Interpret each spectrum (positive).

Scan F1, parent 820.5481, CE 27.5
86.0962 (178, C5H12N+), 124.9995 (65, C2H6O4P+), 184.0730 (999)
Likely the lipid PC 38:7;O (C46H78NO9P, [M+H]+). Estimated probability 0.89.

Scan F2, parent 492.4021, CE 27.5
102.1274 (51, C6H16N+), 195.0988 (810, C9H16NaO3+), 320.2915 (999, C19H39NNaO+), 321.2942 (53), 492.3997 (58, C28H55NNaO4+ (precursor))
Best ion formula, uncertain: C28H55NNaO4+. Another ion of the same compound would help confirm this. Estimated probability 0.75.

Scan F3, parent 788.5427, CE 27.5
86.0962 (159, C5H12N+), 124.9995 (64, C2H6O4P+), 184.0730 (999), 337.2728 (344, C21H37O3+)
Likely the lipid PS 36:2 (C42H78NO10P, [M+H]+). Estimated probability 0.83.

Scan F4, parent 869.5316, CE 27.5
67.0542 (324, C5H7+), 79.0540 (291, C6H7+), 81.0696 (252, C6H9+), 91.0540 (393, C7H7+), 93.0697 (300, C7H9+), 95.0853 (194, C7H11+), 133.1013 (194, C10H13+), 385.2730 (950, C25H37O3+), 387.2890 (999, C25H39O3+)
Best ion formula, uncertain: C50H78O10P+.

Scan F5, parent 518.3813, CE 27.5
249.1093 (999, C12H18NaO4+), 292.2605 (87, C17H35NNaO+)
Best ion formula, uncertain: C29H53NNaO5+. Another ion of the same compound would help confirm this. Estimated probability 0.69.

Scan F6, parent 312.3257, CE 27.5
57.0700 (27, C4H9+), 60.0445 (89, C2H6NO+), 90.9764 (38), 107.9665 (42), 312.3256 (999, C20H42NO+ (precursor))
C20H42NO+; most likely C20H41NO as [M+H]+. No structure assigned. Estimated probability 0.76.
Chance of each structure for C20H41NO [M+H]+: N-octadecylacetamide, CCCCCCCCCCCCCCCCCCNC(C)=O, p=0.07 | 2-(octadecylamino)ethenol, CCCCCCCCCCCCCCCCCCNC=CO, p=0.03 | none of these, p=0.90

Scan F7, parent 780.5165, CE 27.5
86.0961 (216, C5H12N+), 98.3452 (211), 184.0731 (999)
Best ion formula, uncertain: C43H75NO9P+. Estimated probability 0.68.

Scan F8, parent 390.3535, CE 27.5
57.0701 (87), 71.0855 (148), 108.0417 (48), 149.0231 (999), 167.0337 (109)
Small ions: 71.0855 C5H11+, 57.0701 C4H9+. No formula scored well. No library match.

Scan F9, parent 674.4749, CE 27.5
57.0701 (71, C4H9+), 69.0699 (103, C5H9+), 71.0854 (54, C5H11+), 81.0697 (96, C6H9+), 83.0853 (138, C6H11+), 95.0853 (106, C7H11+), 97.1010 (148, C7H13+), 109.1009 (72, C8H13+), 111.1165 (85, C8H15+), 114.0911 (45, C6H12NO+), 121.1009 (72, C9H13+), 123.1166 (46, C9H15+), 135.1164 (85, C10H15+), 149.1322 (75, C11H17+), 163.1477 (40, C12H19+), 184.0730 (59), 303.3038 (185, C22H39+), 321.3144 (293, C22H41O+), 338.3407 (999, C22H44NO+)
Best ion formula, uncertain: C36H69NO8P+. The call may need more than this one scan. Estimated probability 0.65.

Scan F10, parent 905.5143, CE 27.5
69.0788 (324), 69.2380 (233), 98.3439 (258), 283.0183 (999, C6H13NaO9P+)
Likely the lipid PI 38:6 (C47H79O13P, [M+Na]+). Estimated probability 0.71.

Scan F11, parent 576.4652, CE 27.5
334.2396 (858, C17H36NO3S+), 352.2508 (999, C17H38NO4S+)
[M+H]+ of C32H65NO5S; a weak lead is Sulfobacin B, CC(C)CCCCCCCCCCCC(=O)NC(CS(=O)(=O)O)C(O)CCCCCCCCCCCC(C)C or something close to it. Estimated probability 0.51.
Chance of each structure for C32H65NO5S [M+H]+: Sulfobacin B, CC(C)CCCCCCCCCCCC(=O)NC(CS(=O)(=O)O)C(O)CCCCCCCCCCCC(C)C, p=0.16 | none of these, p=0.84

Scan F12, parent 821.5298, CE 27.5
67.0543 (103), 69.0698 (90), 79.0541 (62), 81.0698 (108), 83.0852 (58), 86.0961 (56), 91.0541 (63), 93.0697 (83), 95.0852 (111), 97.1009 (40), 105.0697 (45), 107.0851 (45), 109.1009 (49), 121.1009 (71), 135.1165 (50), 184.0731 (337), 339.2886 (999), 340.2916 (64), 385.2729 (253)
Small ions: 121.1009 C9H13+, 95.0852 C7H11+, 93.0697 C7H9+, 91.0541 C7H7+, 86.0961 C5H12N+, 83.0852 C6H11+, 81.0698 C6H9+, 79.0541 C6H7+, 69.0698 C5H9+, 67.0543 C5H7+. No formula scored well. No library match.

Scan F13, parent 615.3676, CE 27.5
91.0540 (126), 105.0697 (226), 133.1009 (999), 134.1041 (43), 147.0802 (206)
Small ions: 133.1009 C10H13+, 105.0697 C8H9+, 91.0540 C7H7+. Formula candidates: C39H51O6+ 0.30. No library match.

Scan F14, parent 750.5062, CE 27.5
86.0962 (147, C5H12N+), 98.3454 (45), 124.9995 (76, C2H6O4P+), 184.0731 (999)
C42H73NO8P+; most likely C42H72NO8P as [M+H]+. No structure assigned. Estimated probability 0.94.

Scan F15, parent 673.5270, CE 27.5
59.0605 (98, C2H7N2+), 60.0557 (92), 86.0962 (125, C5H12N+), 184.0730 (999)
C37H74N2O6P+; most likely C37H73N2O6P as [M+H]+. No structure assigned. Estimated probability 0.85.

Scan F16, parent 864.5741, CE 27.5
184.0732 (689), 363.2877 (686, C23H39O3+), 365.3043 (999, C23H41O3+), 387.2868 (728)
Best ion formula, uncertain: C48H83NO10P+. Estimated probability 0.64.

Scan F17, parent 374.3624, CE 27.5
74.0599 (223, C3H8NO+), 88.0755 (476, C4H10NO+), 282.3151 (999, C19H40N+ loss of C3H8O3), 283.3197 (115), 312.3253 (954, C20H42NO+ loss of C2H6O2), 374.3625 (960, C22H48NO3+ (precursor))
Best ion formula, uncertain: C22H48NO3+. Class: Organonitrogen compounds. Estimated probability 0.73.

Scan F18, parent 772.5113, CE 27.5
69.1133 (169), 86.0963 (171, C5H12N+), 184.0730 (999)
C41H75NO10P+; most likely C41H74NO10P as [M+H]+. No structure assigned. Class: Glycerophospholipids. Estimated probability 0.91.

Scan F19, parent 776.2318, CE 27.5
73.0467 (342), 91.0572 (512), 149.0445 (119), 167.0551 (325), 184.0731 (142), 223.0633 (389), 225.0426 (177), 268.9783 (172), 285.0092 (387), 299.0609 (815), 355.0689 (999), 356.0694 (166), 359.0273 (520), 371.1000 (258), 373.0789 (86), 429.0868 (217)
Reads as siloxane background ion. Estimated probability 0.95.

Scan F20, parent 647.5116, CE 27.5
86.0963 (81, C5H12N+), 184.0731 (999)
C35H72N2O6P+; most likely C35H71N2O6P as [M+H]+. No structure assigned. Class: Sphingolipids. Estimated probability 1.00.

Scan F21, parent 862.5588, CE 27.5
67.0542 (189, C5H7+), 69.0872 (248), 91.0539 (228, C7H7+), 95.0852 (179, C7H11+), 119.0854 (223, C9H11+), 361.2728 (781, C23H37O3+), 363.2875 (199), 387.2884 (999, C25H39O3+)
C48H81NO10P+; most likely C48H77O10P as [M+NH4]+. No structure assigned. Estimated probability 0.72.

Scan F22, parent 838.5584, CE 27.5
67.0542 (83, C5H7+), 69.0698 (57, C5H9+), 79.0541 (50, C6H7+), 81.0697 (83, C6H9+), 83.0853 (51, C6H11+), 86.0962 (67, C5H12N+), 91.0540 (60, C7H7+), 93.0697 (72, C7H9+), 95.0853 (90, C7H11+), 105.0697 (42, C8H9+), 107.0853 (41, C8H11+), 109.1009 (50, C8H13+), 121.1009 (57, C9H13+), 135.1164 (49, C10H15+), 184.0731 (331), 337.2729 (109, C21H37O3+), 339.2885 (999, C21H39O3+), 340.2919 (80), 363.2879 (59, C23H39O3+), 385.2727 (410, C25H37O3+), 387.2885 (59, C25H39O3+)
Likely the lipid PS 40:5 (C46H80NO10P, [M+H]+). Estimated probability 0.86.
